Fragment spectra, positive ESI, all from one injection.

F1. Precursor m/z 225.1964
81.0701   52 C6H9+ (loss of C7H16N2O) / 83.0857   71 C6H11+ (loss of C7H14N2O) / 93.0699   28 C7H9+ (loss of C6H16N2O) / 95.0855   64 C7H11+ (loss of C6H14N2O) / 99.0442   64 / 100.1121   370 C6H14N+ (loss of C7H11NO) / 105.0699   33 C8H9+ (loss of C5H16N2O) / 107.0856   88 C8H11+ (loss of C5H14N2O) / 109.0648   80 C7H9O+ (loss of C6H16N2) / 109.1012   76 C8H13+ (loss of C5H12N2O) / 111.0441   42 / 119.0857   39 C9H11+ (loss of C4H14N2O) / 121.1012   62 / 123.0805   160 / 123.1166   28 C9H15+ (loss of C4H10N2O) / 125.0960   37 C8H13O+ (loss of C5H12N2) / 133.1013   28 / 143.1179   67 C7H15N2O+ (loss of C6H10) / 147.1169   45 C11H15+ (loss of C2H10N2O) / 149.0962   72 / 151.0754   35 / 165.1276   85 C11H17O+ (loss of C2H8N2) / 167.1070   28 / 179.1431   86 C12H19O+ (loss of CH6N2) / 181.1224   45 / 183.1380   32 / 207.1379   76 / 225.1964   999 C13H25N2O+ (precursor)
Result: C13H25N2O+; most likely C13H24N2O as [M+H]+. No structure assigned. Estimated probability 0.86. It comes off at 8.5 min.
Structure candidates for C13H24N2O [M+H]+, most likely first: Dicyclohexylurea, O=C(NC1CCCCC1)NC1CCCCC1 17%; something else 83%

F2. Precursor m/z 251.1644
81.0700   334 C6H9+ (loss of C9H14O3) / 85.0649   342 C5H9O+ (loss of C10H14O2) / 93.0699   291 C7H9+ (loss of C8H14O3) / 95.0856   344 C7H11+ (loss of C8H12O3) / 105.0699   314 C8H9+ (loss of C7H14O3) / 107.0855   361 C8H11+ (loss of C7H12O3) / 109.0648   213 C7H9O+ (loss of C8H14O2) / 109.1012   257 C8H13+ (loss of C7H10O3) / 119.0856   449 C9H11+ (loss of C6H12O3) / 121.1011   303 / 123.0804   217 / 131.0855   205 C10H11+ (loss of C5H12O3) / 133.1011   310 / 145.1011   326 C11H13+ (loss of C4H10O3) / 147.1168   297 C11H15+ (loss of C4H8O3) / 159.1169   290 C12H15+ (loss of C3H8O3) / 163.1120   276 C11H15O+ (loss of C4H8O2) / 173.1326   336 C13H17+ (loss of C2H6O3) / 175.1118   402 C12H15O+ (loss of C3H8O2) / 187.1481   287 C14H19+ (loss of CH2O2 + H2O) / 191.1065   244 C12H15O2+ (loss of C3H8O) / 191.1431   388 C13H19O+ (loss of C2H4O2) / 205.1223   569 C13H17O2+ (loss of C2H6O) / 205.1587   359 C14H21O+ (loss of CH2O2) / 215.1432   315 C15H19O+ (loss of 2 H2O) / 233.1173   996 / 233.1538   888 C15H21O2+ (loss of H2O) / 251.1642   999 C15H23O3+ (precursor)
Result: C15H23O3+; most likely C15H22O3 as [M+H]+. No structure assigned. Estimated probability 0.92. It comes off at 8.6 min.

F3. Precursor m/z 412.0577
81.0701   207 C6H9+ / 85.0651   154 C5H9O+ / 93.0699   196 C7H9+ / 95.0493   220 C6H7O+ / 95.0857   237 C7H11+ / 99.0440   192 C5H7O2+ / 105.0698   165 C8H9+ / 107.0856   331 C8H11+ / 109.0649   250 / 109.1013   269 / 119.0857   242 / 121.1011   203 / 123.0804   204 / 127.0756   162 C7H11O2+ / 131.0856   162 C10H11+ / 133.1012   236 / 135.0804   187 / 145.1013   244 C11H13+ / 149.0959   157 / 153.0913   145 / 157.1010   151 C12H13+ / 159.1169   162 / 171.1162   144 / 217.1589   244 / 363.1805   148 / 377.1954   180 / 392.0495   156 / 412.0579   999 C17H13F3N3O4S+ (precursor)
Result: Tentatively Carboxylic acid celecoxib, NS(=O)(=O)c1ccc(-n2nc(C(F)(F)F)cc2-c2ccc(C(=O)O)cc2)cc1 or a related isomer (C17H12F3N3O4S, [M+H]+). A better scan would help confirm this. Estimated probability 0.51. It comes off at 8.7 min.
Structure candidates for C17H12F3N3O4S [M+H]+, most likely first: Carboxylic acid celecoxib, NS(=O)(=O)c1ccc(-n2nc(C(F)(F)F)cc2-c2ccc(C(=O)O)cc2)cc1 34%; something else 66%

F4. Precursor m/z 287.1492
81.0701   68 C6H9+ / 93.0700   59 C7H9+ (loss of C7H14O6) / 95.0856   78 C7H11+ (loss of C7H12O6) / 105.0701   56 C8H9+ (loss of C6H14O6) / 107.0857   79 C8H11+ (loss of C6H12O6) / 109.0651   42 C7H9O+ (loss of C7H14O5) / 109.1013   55 C8H13+ (loss of C6H10O6) / 113.0598   999 C6H9O2+ (loss of C8H14O4) / 119.0855   70 C9H11+ (loss of C5H12O6) / 121.1014   55 / 133.1012   60 / 137.0963   43 C9H13O+ (loss of C5H10O5) / 145.1013   77 C11H13+ (loss of C3H10O6) / 157.1014   66 C12H13+ (loss of C2H10O6) / 158.0605   43 / 159.1169   80 C12H15+ (loss of C2H8O6) / 161.0598   95 / 161.0957   49 C11H13O+ (loss of C3H10O5) / 171.1168   52 C13H15+ (loss of CH8O6) / 185.0961   42 C13H13O+ (loss of CH10O5) / 185.1326   57 / 197.1323   45 / 199.1117   47 / 227.1435   93 / 241.1239   47 / 245.1536   68 / 269.1185   63 / 269.1543   142
Result: C14H23O6+; most likely C14H22O6 as [M+H]+. No structure assigned. Estimated probability 0.75. It comes off at 8.7 min.
Structure candidates for C14H22O6 [M+H]+, most likely first: C=C(C)C(=O)OCCOCCOCCOC(=O)C(=C)C 27%; something else 73%

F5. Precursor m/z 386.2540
81.0701   87 C6H9+ / 85.0286   68 C4H5O2+ / 85.0649   47 C5H9O+ / 87.0442   343 C4H7O2+ / 93.0698   73 C7H9+ / 95.0490   56 C6H7O+ / 95.0856   95 C7H11+ / 105.0700   50 C8H9+ / 107.0856   75 C8H11+ / 109.0650   51 C7H9O+ / 109.1013   112 C8H13+ / 111.0805   55 C7H11O+ / 115.0867   54 / 119.0855   69 C9H11+ / 121.0648   350 C8H9O+ / 121.1012   61 / 123.0804   77 / 125.0960   57 C8H13O+ / 133.1012   69 / 145.1014   48 C11H13+ / 159.1166   58 C12H15+ / 163.0752   134 C10H11O2+ / 173.1321   49 C13H17+ / 177.1274   490 C12H17O+ / 205.1223   48 C13H17O2+ (loss of C7H19NO4) / 207.1016   999 C12H15O3+ (loss of C8H21NO3) / 263.1642   188 / 313.1646   170 C16H25O6+ (loss of C4H11N)
Result: Tentatively Cc1cc(CCC(=O)OCCOCCOCCO)cc(C(C)(C)C)c1O (C20H32O6, [M+NH4]+). Class: Benzene and substituted derivatives. Estimated probability 0.55. It comes off at 8.8 min.
Structure candidates for C20H32O6 [M+NH4]+, most likely first: Cc1cc(CCC(=O)OCCOCCOCCO)cc(C(C)(C)C)c1O 55%; something else 45%

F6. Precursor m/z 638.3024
87.0442   222 C4H7O2+ / 155.0703   999 C8H11O3+ / 173.0809   170 C8H13O4+ / 191.0914   66 C8H15O5+ / 241.1071   145 C12H17O5+ / 259.1177   215 C12H19O6+ / 277.1281   55 C12H21O7+ / 345.1546   136 C16H25O8+ / 363.1653   48 C16H27O9+
Result: Likely CC(O)CC(=O)OC(C)CC(=O)OC(C)CC(=O)OC(C)CC(=O)OC(C)CC(=O)OC(C)CC(=O)OC(C)CC(=O)O (C28H44O15, [M+NH4]+). Class: Carboxylic acids and derivatives. Estimated probability 0.75. It comes off at 8.8 min.
Structure candidates for C28H44O15 [M+NH4]+, most likely first: CC(O)CC(=O)OC(C)CC(=O)OC(C)CC(=O)OC(C)CC(=O)OC(C)CC(=O)OC(C)CC(=O)OC(C)CC(=O)O 75%; something else 25%

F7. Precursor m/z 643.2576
195.0627   252 C8H12NaO4+ / 213.0732   82 C8H14NaO5+ / 281.0996   440 C12H18NaO6+ / 299.1103   116 C12H20NaO7+ / 367.1363   286 C16H24NaO8+ / 385.1468   145 C16H26NaO9+ / 453.1732   135 C20H30NaO10+ (loss of C8H14O5) / 471.1832   88 C20H32NaO11+ (loss of C8H12O4) / 539.2090   75 C24H36NaO12+ (loss of C4H8O3) / 557.2216   60 / 643.2569   999 C28H44NaO15+ (precursor)
Result: Likely CC(O)CC(=O)OC(C)CC(=O)OC(C)CC(=O)OC(C)CC(=O)OC(C)CC(=O)OC(C)CC(=O)OC(C)CC(=O)O (C28H44O15, [M+Na]+). Class: Carboxylic acids and derivatives. Estimated probability 0.79. It comes off at 8.9 min.
Structure candidates for C28H44O15 [M+Na]+, most likely first: CC(O)CC(=O)OC(C)CC(=O)OC(C)CC(=O)OC(C)CC(=O)OC(C)CC(=O)OC(C)CC(=O)OC(C)CC(=O)O 79%; something else 21%

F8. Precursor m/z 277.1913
81.0701   101 C6H9+ (loss of C10H16N2O2) / 93.0700   128 C7H9+ (loss of C9H16N2O2) / 95.0855   453 C7H11+ (loss of C9H14N2O2) / 105.0699   109 C8H9+ (loss of C8H16N2O2) / 107.0856   152 C8H11+ (loss of C8H14N2O2) / 109.0648   86 C7H9O+ (loss of C9H16N2O) / 109.1013   124 C8H13+ (loss of C8H12N2O2) / 119.0854   130 C9H11+ (loss of C7H14N2O2) / 121.1012   157 / 125.0961   78 C8H13O+ (loss of C8H12N2O) / 130.0651   292 C9H8N+ (loss of C7H17NO2) / 133.1011   148 / 136.0758   75 C8H10NO+ (loss of C8H15NO) / 142.1226   210 C8H16NO+ (loss of C8H9NO) / 145.1011   115 C11H13+ (loss of C5H12N2O2) / 147.1168   104 C11H15+ (loss of C5H10N2O2) / 148.0756   999 C9H10NO+ (loss of C7H15NO) / 149.0961   87 C10H13O+ (loss of C6H12N2O) / 157.1010   85 C12H13+ (loss of C4H12N2O2) / 159.1169   128 C12H15+ (loss of C4H10N2O2) / 161.0960   115 C11H13O+ (loss of C5H12N2O) / 171.1167   87 C13H15+ (loss of C3H10N2O2) / 173.1327   90 C13H17+ (loss of C3H8N2O2) / 184.1332   809 C10H18NO2+ (loss of C6H7N) / 185.1323   78 C14H17+ (loss of C2H8N2O2) / 217.1223   81 C14H17O2+ (loss of C2H8N2) / 259.1332   105 / 259.1693   149
Result: C16H25N2O2+; most likely C16H24N2O2 as [M+H]+. No structure assigned. Estimated probability 0.81. It comes off at 8.9 min.

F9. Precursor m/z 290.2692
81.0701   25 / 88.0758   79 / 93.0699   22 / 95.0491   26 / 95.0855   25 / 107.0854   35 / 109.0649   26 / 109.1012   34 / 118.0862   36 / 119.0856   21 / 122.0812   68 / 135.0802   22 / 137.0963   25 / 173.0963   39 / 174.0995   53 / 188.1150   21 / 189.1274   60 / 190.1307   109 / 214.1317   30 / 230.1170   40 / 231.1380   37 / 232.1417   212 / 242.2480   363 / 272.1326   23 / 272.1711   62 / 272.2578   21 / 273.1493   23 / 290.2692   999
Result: Tentative composition C16H36NO3+. It comes off at 8.9 min.

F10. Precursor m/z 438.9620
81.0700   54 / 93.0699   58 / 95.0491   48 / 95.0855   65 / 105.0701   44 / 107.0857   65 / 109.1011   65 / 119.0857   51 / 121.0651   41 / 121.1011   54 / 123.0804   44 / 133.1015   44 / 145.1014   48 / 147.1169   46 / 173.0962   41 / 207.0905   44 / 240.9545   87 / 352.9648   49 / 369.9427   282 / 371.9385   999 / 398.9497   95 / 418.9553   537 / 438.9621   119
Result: Mass differences fit HF to 418.9553. Low-mass fragments fit 119.0857 C9H11+, 109.1011 C8H13+, 107.0857 C8H11+, 95.0855 C7H11+, 93.0699 C7H9+, 81.0700 C6H9+. Formula: undetermined. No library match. It comes off at 8.9 min.

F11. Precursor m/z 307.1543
81.0701   101 C6H9+ / 93.0699   102 C7H9+ / 95.0492   79 C6H7O+ / 95.0855   130 C7H11+ / 105.0700   103 C8H9+ / 107.0855   141 C8H11+ / 109.0648   127 C7H9O+ (loss of C10H14O4) / 109.1012   141 C8H13+ (loss of C9H10O5) / 119.0855   102 C9H11+ (loss of C8H12O5) / 121.0648   74 C8H9O+ (loss of C9H14O4) / 121.1012   98 / 133.1012   95 / 135.0804   84 / 145.1011   75 C11H13+ (loss of C6H10O5) / 147.1167   84 C11H15+ (loss of C6H8O5) / 159.1171   75 C12H15+ (loss of C5H8O5) / 163.1116   93 C11H15O+ (loss of C6H8O4) / 165.1274   80 C11H17O+ (loss of C6H6O4) / 205.0859   78 C12H13O3+ (loss of C5H10O2) / 205.1223   87 C13H17O2+ (loss of C4H6O3) / 229.1226   358 C15H17O2+ (loss of C2H6O3) / 233.0810   140 C13H13O4+ (loss of C4H10O) / 247.1691   84 / 261.1487   160 C16H21O3+ (loss of CH2O2) / 261.2215   91 / 289.1801   196 / 289.2163   576 / 307.1542   999 C17H23O5+ (precursor)
Result: C17H23O5+; most likely C17H22O5 as [M+H]+. No structure assigned. Estimated probability 0.79. It comes off at 8.9 min.

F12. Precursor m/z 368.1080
81.0701   65 C6H9+ / 85.0649   66 C5H9O+ / 93.0699   64 C7H9+ / 95.0491   55 C6H7O+ / 95.0855   78 C7H11+ / 105.0701   57 / 107.0856   79 C8H11+ / 109.0648   62 C7H9O+ / 109.1013   87 C8H13+ / 119.0857   56 / 121.1011   59 / 133.1013   73 / 135.0803   52 / 145.1014   68 / 159.1171   55 / 165.1278   56 / 173.1326   50 / 217.1011   55 / 261.0912   257 / 274.0986   119 C14H13FN3O2+ (loss of C2H6O2S) / 287.2010   77 / 290.1301   250 C15H17FN3O2+ (loss of CH2O2S) / 315.1955   95 / 319.1541   53 / 333.1691   52 / 333.2061   159 / 351.2178   49 / 368.1080   999 C16H19FN3O4S+ (precursor)
Result: Tentatively CC(C)c1nc(N(C)S(C)(=O)=O)nc(-c2ccc(F)cc2)c1C(=O)O or a related isomer (C16H18FN3O4S, [M+H]+). Estimated probability 0.50. It comes off at 9.0 min.
Structure candidates for C16H18FN3O4S [M+H]+, most likely first: CC(C)c1nc(N(C)S(C)(=O)=O)nc(-c2ccc(F)cc2)c1C(=O)O 28%; something else 72%

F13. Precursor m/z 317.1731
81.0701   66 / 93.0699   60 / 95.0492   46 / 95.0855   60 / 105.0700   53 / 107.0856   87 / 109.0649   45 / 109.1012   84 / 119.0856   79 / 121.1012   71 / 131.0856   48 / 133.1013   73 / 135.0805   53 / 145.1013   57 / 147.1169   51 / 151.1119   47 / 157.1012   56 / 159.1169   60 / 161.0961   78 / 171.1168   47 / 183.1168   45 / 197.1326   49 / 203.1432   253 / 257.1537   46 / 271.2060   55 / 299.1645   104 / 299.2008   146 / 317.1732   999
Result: Low-mass fragments fit 171.1168 C13H15+, 159.1169 C12H15+, 157.1012 C12H13+, 151.1119 C10H15O+, 147.1169 C11H15+, 145.1013 C11H13+, 131.0856 C10H11+, 119.0856 C9H11+, 109.1012 C8H13+, 109.0649 C7H9O+, 107.0856 C8H11+, 105.0700 C8H9+, 95.0855 C7H11+, 95.0492 C6H7O+, 93.0699 C7H9+, 81.0701 C6H9+. Formula: undetermined. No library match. It comes off at 9.2 min.

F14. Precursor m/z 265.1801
81.0701   264 C6H9+ (loss of C10H16O3) / 85.0649   256 C5H9O+ (loss of C11H16O2) / 93.0700   175 C7H9+ (loss of C9H16O3) / 95.0856   281 C7H11+ (loss of C9H14O3) / 107.0856   240 C8H11+ (loss of C8H14O3) / 109.1012   201 C8H13+ (loss of C8H12O3) / 113.0598   150 C6H9O2+ (loss of C10H16O) / 119.0855   187 C9H11+ (loss of C7H14O3) / 121.1011   222 / 131.0855   150 C10H11+ (loss of C6H14O3) / 133.1011   189 / 135.0804   174 / 145.1012   239 C11H13+ (loss of C5H12O3) / 147.1170   162 C11H15+ (loss of C5H10O3) / 149.0962   163 C10H13O+ (loss of C6H12O2) / 159.1168   201 C12H15+ (loss of C4H10O3) / 163.1118   154 C11H15O+ (loss of C5H10O2) / 173.1325   155 C13H17+ (loss of C3H8O3) / 175.1118   147 C12H15O+ (loss of C4H10O2) / 187.1483   149 C14H19+ (loss of C2H6O3) / 205.1223   229 C13H17O2+ (loss of C3H8O) / 205.1589   149 C14H21O+ (loss of C2H4O2) / 219.1383   200 C14H19O2+ (loss of C2H6O) / 219.1736   173 C15H23O+ (loss of CH2O2) / 233.1539   201 C15H21O2+ (loss of CH4O) / 247.1328   474 / 247.1693   348 C16H23O2+ (loss of H2O) / 265.1800   999 C16H25O3+ (precursor)
Result: The ion is C16H25O3+. Estimated probability 1.00. It comes off at 9.2 min.

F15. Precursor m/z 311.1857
111.0440   44 C6H7O2+ / 153.0546   95 C8H9O3+ (loss of C9H18O2) / 181.0495   47 C9H9O4+ (loss of C8H18O) / 191.1066   46 C12H15O2+ (loss of C5H12O3) / 209.1172   999 C12H17O3+ (loss of C5H10O2) / 237.1121   748 C13H17O4+ (loss of C4H10O) / 255.1227   146 C13H19O5+ (loss of C4H8) / 293.1750   63 C17H25O4+ (loss of H2O) / 311.1865   51 C17H27O5+ (precursor)
Result: C17H27O5+; most likely C17H26O5 as [M+H]+. No structure assigned. Estimated probability 0.83. It comes off at 9.3 min.

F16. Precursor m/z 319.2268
81.0701   162 C6H9+ / 93.0700   115 C7H9+ / 95.0493   91 C6H7O+ / 95.0856   153 C7H11+ / 105.0699   108 C8H9+ / 107.0856   168 C8H11+ / 109.0648   90 C7H9O+ / 109.1012   244 C8H13+ / 119.0856   116 C9H11+ / 121.1012   138 / 123.0804   113 / 133.1012   106 / 135.0804   85 / 137.0961   93 C9H13O+ (loss of C11H18O2) / 145.1011   146 C11H13+ (loss of C9H18O3) / 147.1168   92 C11H15+ (loss of C9H16O3) / 149.0961   97 C10H13O+ (loss of C10H18O2) / 157.1012   90 C12H13+ (loss of C8H18O3) / 159.1169   120 C12H15+ (loss of C8H16O3) / 161.0963   91 C11H13O+ (loss of C9H18O2) / 163.1118   112 C11H15O+ (loss of C9H16O2) / 173.1325   86 C13H17+ (loss of C7H14O3) / 175.1118   81 C12H15O+ (loss of C8H16O2) / 259.1690   98 C17H23O2+ (loss of C3H8O) / 301.1799   196 / 301.2160   153 C20H29O2+ (loss of H2O) / 301.2719   999 / 319.2256   192 C20H31O3+ (precursor)
Result: The ion is C20H31O3+. Estimated probability 1.00. It comes off at 9.3 min.

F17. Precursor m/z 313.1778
81.0700   166 C6H9+ / 85.0285   168 C4H5O2+ / 93.0698   148 C7H9+ / 95.0855   204 C7H11+ / 105.0699   119 C8H9+ / 107.0856   169 C8H11+ / 109.1012   141 C8H13+ / 116.0705   275 / 117.0745   123 / 119.0855   142 C9H11+ (loss of C9H15NaO3) / 121.1012   189 / 125.0959   93 C8H13O+ (loss of C10H13NaO2) / 131.0856   90 C10H11+ (loss of C8H15NaO3) / 133.1012   179 / 135.0804   120 / 145.1010   121 C11H13+ (loss of C7H13NaO3) / 147.1169   103 C11H15+ (loss of C7H11NaO3) / 149.0960   91 C10H13O+ (loss of C8H13NaO2) / 157.1011   92 C12H13+ (loss of C6H13NaO3) / 159.1170   113 C12H15+ (loss of C6H11NaO3) / 161.0960   116 C11H13O+ (loss of C7H13NaO2) / 222.1207   189 / 267.1394   96 / 267.1745   107 / 295.1330   347 / 295.1702   233 / 295.2095   282 / 313.1791   999 C18H26NaO3+ (precursor)
Result: The ion is C18H26NaO3+. This ion alone may not settle the call. Estimated probability 0.97. It comes off at 9.4 min.

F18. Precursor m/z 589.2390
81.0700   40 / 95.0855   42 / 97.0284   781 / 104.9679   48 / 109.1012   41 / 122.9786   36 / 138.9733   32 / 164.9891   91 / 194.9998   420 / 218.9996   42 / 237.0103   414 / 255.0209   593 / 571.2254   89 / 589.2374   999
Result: Low-mass fragments fit 109.1012 C8H13+, 97.0284 C5H5O2+, 95.0855 C7H11+, 81.0700 C6H9+. Formula: undetermined. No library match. It comes off at 9.4 min.

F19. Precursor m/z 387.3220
81.0700   292 C6H9+ / 85.0648   168 C5H9O+ / 93.0700   269 C7H9+ / 95.0492   215 C6H7O+ / 95.0855   360 C7H11+ / 97.0648   186 C6H9O+ / 105.0698   173 C8H9+ / 107.0856   385 C8H11+ / 109.0648   254 C7H9O+ / 109.1010   293 C8H13+ / 111.0805   182 C7H11O+ / 115.0866   999 C5H11N2O+ / 119.0856   334 C9H11+ / 121.1011   318 / 123.0803   219 / 131.0855   193 C10H11+ / 133.1012   378 / 135.0804   233 / 145.1012   266 C11H13+ / 147.1170   233 C11H15+ / 149.0959   223 C10H13O+ / 157.1012   203 C12H13+ / 159.1169   270 C12H15+ / 171.1166   178 C13H15+ / 173.1322   174 C13H17+ / 189.0908   215 C12H13O2+ (loss of C9H30N2O2) / 369.2053   316 / 369.2423   386
Result: Tentatively 3-hydroxyhexadecanoyl ornithine, CCCCCCCCCCCCCC(O)CC(=O)NC(CCCN)C(=O)O or a related isomer (C21H42N2O4, [M+H]+). A better scan would help confirm this. Estimated probability 0.55. It comes off at 9.5 min.

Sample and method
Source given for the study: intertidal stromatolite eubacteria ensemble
Instrument: Q Exactive
Study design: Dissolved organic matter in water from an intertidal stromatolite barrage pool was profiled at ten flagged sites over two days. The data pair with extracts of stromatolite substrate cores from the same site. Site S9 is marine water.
Sample metadata: setting: stromatolite barrage pool; material: pool water (dissolved organic matter); site: S6; method: C18 reverse phase, positive ESI, Q Exactive
Title: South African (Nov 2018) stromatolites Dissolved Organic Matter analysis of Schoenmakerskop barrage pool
